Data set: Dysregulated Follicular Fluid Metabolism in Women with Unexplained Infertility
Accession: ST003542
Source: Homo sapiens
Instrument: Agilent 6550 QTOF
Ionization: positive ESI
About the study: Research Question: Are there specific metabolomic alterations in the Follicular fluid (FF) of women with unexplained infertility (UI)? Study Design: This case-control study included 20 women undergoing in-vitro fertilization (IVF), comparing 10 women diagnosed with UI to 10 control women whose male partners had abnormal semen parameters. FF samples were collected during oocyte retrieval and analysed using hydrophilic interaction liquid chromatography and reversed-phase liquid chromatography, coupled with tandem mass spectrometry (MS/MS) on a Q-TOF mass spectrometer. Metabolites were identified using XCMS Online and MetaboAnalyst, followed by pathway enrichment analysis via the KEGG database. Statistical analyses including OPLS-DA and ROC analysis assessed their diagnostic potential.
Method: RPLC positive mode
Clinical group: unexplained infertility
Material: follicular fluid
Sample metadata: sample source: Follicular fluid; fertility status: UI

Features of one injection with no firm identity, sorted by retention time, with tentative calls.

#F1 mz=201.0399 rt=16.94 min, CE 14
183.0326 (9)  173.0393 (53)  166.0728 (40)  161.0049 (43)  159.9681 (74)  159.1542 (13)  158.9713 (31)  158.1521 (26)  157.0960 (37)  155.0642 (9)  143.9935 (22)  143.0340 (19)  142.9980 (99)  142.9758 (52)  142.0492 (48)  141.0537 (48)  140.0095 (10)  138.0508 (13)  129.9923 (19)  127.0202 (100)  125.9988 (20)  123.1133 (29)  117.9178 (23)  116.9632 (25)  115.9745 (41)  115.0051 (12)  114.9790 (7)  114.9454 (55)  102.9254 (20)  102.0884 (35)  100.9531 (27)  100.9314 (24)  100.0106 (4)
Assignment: Small ions: 141.0537 C7H9O3+.

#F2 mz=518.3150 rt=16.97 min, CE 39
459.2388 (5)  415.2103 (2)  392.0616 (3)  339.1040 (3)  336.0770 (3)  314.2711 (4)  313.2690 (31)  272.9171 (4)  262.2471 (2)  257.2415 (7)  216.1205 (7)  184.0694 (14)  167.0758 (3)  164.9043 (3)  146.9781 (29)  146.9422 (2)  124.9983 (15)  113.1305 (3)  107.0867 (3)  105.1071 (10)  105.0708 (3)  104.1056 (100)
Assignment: Likely the lipid LPC 16:0 (C24H50NO7P, [M+Na]+). A better scan would help confirm this.
Assigned peaks: 104.1056 = C5H14NO+ | 216.1205 = C10H18NO4+

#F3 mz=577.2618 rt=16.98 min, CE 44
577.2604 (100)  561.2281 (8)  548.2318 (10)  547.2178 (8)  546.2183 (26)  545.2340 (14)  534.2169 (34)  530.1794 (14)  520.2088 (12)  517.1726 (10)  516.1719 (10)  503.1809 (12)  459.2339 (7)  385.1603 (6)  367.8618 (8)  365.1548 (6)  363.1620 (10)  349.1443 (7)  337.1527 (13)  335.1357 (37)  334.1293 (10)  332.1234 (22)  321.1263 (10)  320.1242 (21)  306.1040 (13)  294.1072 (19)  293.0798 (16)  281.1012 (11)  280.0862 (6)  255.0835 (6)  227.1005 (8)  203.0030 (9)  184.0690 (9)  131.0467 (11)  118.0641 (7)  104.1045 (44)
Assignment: Losses from the precursor: CH5N to 546.2183, CH4O to 545.2340. Small ions: 118.0641 C8H8N+.

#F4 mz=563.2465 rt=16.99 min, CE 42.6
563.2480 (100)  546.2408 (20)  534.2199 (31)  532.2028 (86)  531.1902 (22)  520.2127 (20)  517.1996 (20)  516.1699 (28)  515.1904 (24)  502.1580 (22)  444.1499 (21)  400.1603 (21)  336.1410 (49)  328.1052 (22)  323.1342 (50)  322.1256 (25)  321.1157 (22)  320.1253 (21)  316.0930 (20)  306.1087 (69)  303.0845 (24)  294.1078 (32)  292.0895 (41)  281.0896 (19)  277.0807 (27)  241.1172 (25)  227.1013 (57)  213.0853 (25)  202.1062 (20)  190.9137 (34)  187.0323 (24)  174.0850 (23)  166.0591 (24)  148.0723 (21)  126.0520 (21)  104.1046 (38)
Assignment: Tentative composition C26H46KNaO7P+. This ion alone may not settle the call.

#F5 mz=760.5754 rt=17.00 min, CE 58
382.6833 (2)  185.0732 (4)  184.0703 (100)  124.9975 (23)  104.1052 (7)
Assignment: Tentative composition C42H81NO8P+. The selected precursor is its M+2 isotope peak.

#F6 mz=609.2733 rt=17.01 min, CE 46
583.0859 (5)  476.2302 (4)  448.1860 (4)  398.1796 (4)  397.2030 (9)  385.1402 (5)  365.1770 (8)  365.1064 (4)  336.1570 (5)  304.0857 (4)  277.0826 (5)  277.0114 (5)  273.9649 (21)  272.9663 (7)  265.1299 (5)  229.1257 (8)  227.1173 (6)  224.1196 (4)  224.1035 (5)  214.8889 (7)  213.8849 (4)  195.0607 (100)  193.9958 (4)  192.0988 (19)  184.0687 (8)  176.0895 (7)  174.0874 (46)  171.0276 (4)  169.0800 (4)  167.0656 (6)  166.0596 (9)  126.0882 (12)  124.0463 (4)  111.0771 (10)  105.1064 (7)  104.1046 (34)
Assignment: [M+H]+ of C33H40N2O9; probably Reserpine, COC(=O)C1C2CC3c4[nH]c5cc(OC)ccc5c4CCN3CC2CC(OC(=O)c2cc(OC)c(OC)c(OC)c2)C1OC or a near isomer.
Candidates for C33H40N2O9 [M+H]+, with the chance of each: Reserpine, COC(=O)C1C2CC3c4[nH]c5cc(OC)ccc5c4CCN3CC2CC(OC(=O)c2cc(OC)c(OC)c(OC)c2)C1OC, p=38% | Methoserpidine, COC(=O)C1C2CC3c4[nH]c5ccc(OC)cc5c4CCN3CC2CC(OC(=O)c2cc(OC)c(OC)c(OC)c2)C1OC, p=26% | not listed, p=36%
Assigned peaks: 167.0656 = C4H11N2O5+ | 169.0800 = C4H13N2O5+ | 195.0607 = C5H11N2O6+ | 227.1173 = C14H15N2O+ | 265.1299 = C17H17N2O+ | 277.0826 = C18H13O3+ | 336.1570 = C21H22NO3+ | 365.1770 = C16H29O9+ | 385.1402 = C25H21O4+ | 448.1860 = C30H26NO3+

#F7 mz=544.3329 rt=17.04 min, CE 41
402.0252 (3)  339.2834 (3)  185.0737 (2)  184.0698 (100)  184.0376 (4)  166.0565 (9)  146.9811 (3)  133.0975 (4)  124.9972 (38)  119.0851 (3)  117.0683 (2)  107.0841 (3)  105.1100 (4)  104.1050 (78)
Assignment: Ion formula C26H52NNaO7P+; adduct and structure open. This ion alone may not settle the call. Some main peaks are unassigned, so the spectrum may be mixed.

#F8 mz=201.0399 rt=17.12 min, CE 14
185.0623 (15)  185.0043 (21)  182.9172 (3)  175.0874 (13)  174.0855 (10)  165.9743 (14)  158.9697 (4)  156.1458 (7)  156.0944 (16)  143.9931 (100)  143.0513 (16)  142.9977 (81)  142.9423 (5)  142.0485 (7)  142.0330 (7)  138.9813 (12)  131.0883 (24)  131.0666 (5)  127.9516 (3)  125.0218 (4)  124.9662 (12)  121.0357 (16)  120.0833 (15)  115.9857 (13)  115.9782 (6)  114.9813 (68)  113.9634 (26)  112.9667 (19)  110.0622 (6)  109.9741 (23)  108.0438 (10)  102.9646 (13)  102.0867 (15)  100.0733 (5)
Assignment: Small ions: 108.0438 C6H6NO+.

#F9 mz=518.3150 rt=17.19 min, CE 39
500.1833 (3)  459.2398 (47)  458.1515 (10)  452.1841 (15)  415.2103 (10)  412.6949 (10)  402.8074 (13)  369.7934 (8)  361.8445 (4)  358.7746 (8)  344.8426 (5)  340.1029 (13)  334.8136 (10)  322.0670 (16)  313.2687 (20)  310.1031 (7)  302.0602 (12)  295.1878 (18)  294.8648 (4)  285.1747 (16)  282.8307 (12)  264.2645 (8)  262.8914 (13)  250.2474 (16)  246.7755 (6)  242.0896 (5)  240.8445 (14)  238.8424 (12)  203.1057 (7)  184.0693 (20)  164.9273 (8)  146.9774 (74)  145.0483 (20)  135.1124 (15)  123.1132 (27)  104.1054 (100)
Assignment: Ion formula C24H50NNaO7P+; adduct and structure open. A better scan would help confirm this.

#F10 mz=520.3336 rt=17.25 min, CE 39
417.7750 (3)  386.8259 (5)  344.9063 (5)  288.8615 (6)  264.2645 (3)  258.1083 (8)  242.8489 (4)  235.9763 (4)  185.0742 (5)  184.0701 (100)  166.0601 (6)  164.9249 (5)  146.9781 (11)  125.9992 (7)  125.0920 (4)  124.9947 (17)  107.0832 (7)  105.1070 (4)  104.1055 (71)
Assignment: Tentative composition C26H51NO7P+. This ion alone may not settle the call.

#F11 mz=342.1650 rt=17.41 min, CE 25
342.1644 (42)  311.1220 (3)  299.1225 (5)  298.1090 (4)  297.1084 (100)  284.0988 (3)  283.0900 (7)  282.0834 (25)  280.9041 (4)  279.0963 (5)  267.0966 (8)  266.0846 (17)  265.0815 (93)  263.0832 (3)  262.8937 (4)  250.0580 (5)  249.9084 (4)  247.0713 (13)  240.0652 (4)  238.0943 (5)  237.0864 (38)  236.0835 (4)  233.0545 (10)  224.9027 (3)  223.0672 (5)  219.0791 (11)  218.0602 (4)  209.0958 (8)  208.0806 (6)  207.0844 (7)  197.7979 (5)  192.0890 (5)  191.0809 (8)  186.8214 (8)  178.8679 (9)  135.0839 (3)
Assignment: Ranked ion formulas (unconfirmed): C13H29NO7P+ 0.72. If right, neutral C13H28NO7P, [M+H]+. If C13H29NO7P+: assigned ions: 299.1225 C11H24O7P+, 297.1084 C11H22O7P+, 279.0963 C11H20O6P+, 267.0966 C10H20O6P+, 265.0815 C10H18O6P+, 247.0713 C10H16O5P+, 237.0864 C9H18O5P+, 191.0809 C8H16O3P+. Losses from the precursor: C2H7N to 297.1084.

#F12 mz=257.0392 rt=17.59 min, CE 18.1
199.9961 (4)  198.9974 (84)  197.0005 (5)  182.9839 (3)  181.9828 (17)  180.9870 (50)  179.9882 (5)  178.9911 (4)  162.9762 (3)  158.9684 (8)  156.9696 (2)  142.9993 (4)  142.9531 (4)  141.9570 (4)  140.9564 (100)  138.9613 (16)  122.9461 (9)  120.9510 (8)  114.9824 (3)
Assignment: Ranked ion formulas (unconfirmed): C10H13N2O2S2+ 0.67. If C10H13N2O2S2+: fragments: 198.9974 C7H7N2OS2+, 180.9870 C7H5N2S2+, 140.9564 C4HN2S2+.

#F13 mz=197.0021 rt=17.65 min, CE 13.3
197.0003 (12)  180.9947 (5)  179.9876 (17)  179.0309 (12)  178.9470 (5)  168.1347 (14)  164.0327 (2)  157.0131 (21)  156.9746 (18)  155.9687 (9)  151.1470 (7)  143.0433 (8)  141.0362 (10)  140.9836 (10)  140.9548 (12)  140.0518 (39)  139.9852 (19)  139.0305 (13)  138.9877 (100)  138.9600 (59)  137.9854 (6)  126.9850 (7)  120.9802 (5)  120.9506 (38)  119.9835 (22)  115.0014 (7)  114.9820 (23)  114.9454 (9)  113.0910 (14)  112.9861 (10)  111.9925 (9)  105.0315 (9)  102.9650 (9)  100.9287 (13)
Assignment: Likely inorganic or metal-containing ion. A better scan would help confirm this.

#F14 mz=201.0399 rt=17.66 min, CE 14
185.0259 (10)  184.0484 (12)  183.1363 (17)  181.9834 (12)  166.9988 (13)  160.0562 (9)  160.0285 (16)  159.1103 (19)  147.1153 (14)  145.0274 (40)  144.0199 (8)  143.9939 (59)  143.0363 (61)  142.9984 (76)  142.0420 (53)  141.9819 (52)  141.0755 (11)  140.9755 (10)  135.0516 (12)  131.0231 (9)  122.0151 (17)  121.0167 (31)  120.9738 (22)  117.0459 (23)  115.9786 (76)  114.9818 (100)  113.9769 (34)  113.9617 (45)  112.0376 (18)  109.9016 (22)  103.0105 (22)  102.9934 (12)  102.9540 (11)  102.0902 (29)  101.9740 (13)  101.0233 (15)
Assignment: Small ions: 112.0376 C5H6NO2+, 101.0233 C4H5O3+.

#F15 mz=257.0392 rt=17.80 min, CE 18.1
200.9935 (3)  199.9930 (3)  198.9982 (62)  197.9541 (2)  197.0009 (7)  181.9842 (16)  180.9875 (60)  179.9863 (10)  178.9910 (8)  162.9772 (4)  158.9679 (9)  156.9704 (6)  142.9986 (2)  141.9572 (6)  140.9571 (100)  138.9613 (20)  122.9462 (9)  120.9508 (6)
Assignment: Ranked ion formulas (unconfirmed): C10H13N2O2S2+ 0.57; C7H14O8P+ 0.17. If right, neutral C10H12N2O2S2, [M+H]+. If C10H13N2O2S2+: main product ions: 198.9982 C7H7N2OS2+, 180.9875 C7H5N2S2+, 140.9571 C4HN2S2+.

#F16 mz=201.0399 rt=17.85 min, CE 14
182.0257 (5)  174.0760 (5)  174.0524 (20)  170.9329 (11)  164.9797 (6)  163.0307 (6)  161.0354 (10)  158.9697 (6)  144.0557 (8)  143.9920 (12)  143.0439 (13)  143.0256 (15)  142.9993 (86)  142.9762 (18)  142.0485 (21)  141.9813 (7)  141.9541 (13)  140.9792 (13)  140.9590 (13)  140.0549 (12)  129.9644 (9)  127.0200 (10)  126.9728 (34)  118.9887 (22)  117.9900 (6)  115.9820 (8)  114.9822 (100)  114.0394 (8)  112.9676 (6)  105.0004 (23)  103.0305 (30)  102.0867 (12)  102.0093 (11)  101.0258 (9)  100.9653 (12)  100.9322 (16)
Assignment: Unknown.
